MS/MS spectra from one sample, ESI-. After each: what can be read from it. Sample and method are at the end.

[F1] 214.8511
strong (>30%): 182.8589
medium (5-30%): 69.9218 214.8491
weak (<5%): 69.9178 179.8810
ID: Reads as inorganic or metal-containing ion. A better scan would help confirm this. Confidence 0.78. The spectrum may be mixed. Retention time: 31.1 min. CE 21.5.

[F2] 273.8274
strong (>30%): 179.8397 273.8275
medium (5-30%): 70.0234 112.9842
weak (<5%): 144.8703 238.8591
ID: Reads as inorganic or metal-containing ion. A better scan would help confirm this. Confidence 0.78. Retention time: 31.1 min. CE 21.5.

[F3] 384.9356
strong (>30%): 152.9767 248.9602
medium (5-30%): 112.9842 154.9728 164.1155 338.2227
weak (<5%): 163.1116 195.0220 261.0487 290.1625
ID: Reads as inorganic or metal-containing ion. Confidence 0.80. The spectrum may be mixed. Retention time: 31.2 min. CE 21.5.

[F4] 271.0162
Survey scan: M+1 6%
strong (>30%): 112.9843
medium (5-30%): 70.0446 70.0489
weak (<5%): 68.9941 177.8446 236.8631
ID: Reads as inorganic or metal-containing ion. Confidence 0.80. Retention time: 31.2 min. CE 21.5.

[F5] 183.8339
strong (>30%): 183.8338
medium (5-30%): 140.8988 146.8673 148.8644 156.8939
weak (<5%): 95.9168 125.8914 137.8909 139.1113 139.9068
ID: Reads as inorganic or metal-containing ion. Confidence 0.80. Retention time: 31.2 min. CE 21.5.

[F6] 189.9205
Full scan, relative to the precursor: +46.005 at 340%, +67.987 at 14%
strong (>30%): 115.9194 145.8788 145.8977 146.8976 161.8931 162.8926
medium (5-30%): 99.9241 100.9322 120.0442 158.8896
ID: Reads as inorganic or metal-containing ion. Confidence 0.80. Retention time: 31.2 min. CE 21.5.

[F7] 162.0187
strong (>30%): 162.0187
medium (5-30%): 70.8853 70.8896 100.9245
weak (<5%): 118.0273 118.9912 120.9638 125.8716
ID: Reads as inorganic or metal-containing ion. Confidence 0.80. Retention time: 31.2 min. CE 21.5.

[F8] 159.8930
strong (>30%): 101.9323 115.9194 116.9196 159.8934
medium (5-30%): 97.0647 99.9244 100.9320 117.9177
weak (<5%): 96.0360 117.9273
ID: Reads as inorganic or metal-containing ion. Confidence 0.80. The spectrum may be mixed. Retention time: 31.2 min. CE 21.5.

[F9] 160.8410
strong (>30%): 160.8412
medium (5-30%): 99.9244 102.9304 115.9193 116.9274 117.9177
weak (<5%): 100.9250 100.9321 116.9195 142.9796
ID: Reads as inorganic or metal-containing ion. Confidence 0.80. The spectrum may be mixed. Retention time: 31.2 min. CE 21.5.

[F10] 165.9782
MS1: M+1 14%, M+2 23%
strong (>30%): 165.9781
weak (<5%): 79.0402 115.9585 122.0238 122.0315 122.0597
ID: Reads as inorganic or metal-containing ion. A better scan would help confirm this. Confidence 0.78. Retention time: 31.2 min. CE 21.5.

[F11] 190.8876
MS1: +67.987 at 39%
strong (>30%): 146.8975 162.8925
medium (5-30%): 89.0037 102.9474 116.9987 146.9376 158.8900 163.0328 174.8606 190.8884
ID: Reads as inorganic or metal-containing ion. Confidence 0.80. Retention time: 31.2 min. CE 21.5.

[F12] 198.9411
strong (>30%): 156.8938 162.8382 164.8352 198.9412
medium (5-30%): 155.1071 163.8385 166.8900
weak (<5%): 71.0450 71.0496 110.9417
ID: Reads as inorganic or metal-containing ion. Confidence 0.80. The spectrum may be mixed. Retention time: 31.2 min. CE 21.5.

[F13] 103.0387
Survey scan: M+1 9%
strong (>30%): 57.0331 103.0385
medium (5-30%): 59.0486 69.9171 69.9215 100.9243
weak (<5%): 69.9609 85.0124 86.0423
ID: Losses from the precursor: CO2 to 59.0486, CH2O2 to 57.0331. Retention time: 31.2 min. CE 21.5.

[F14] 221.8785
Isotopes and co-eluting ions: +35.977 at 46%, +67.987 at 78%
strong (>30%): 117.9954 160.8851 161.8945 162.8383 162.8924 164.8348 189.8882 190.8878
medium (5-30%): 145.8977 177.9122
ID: Reads as inorganic or metal-containing ion. Confidence 0.80. Retention time: 31.2 min. CE 21.5.

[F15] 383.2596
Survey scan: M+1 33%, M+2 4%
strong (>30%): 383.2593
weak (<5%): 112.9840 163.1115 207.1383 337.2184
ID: Ion C25H35O3-, likely [M-H]- of C25H36O3; structure open. Retention time: 31.2 min. CE 21.5.

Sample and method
Source: Solanum lycopersicum
Mass spectrometer: Thermo Q Exactive Plus Orbitrap
Extract: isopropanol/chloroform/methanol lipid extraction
Treatment: control (no waterlogging)
Strain: Moneymaker
Material: roots
Method: C30 reversed phase, negative mode
This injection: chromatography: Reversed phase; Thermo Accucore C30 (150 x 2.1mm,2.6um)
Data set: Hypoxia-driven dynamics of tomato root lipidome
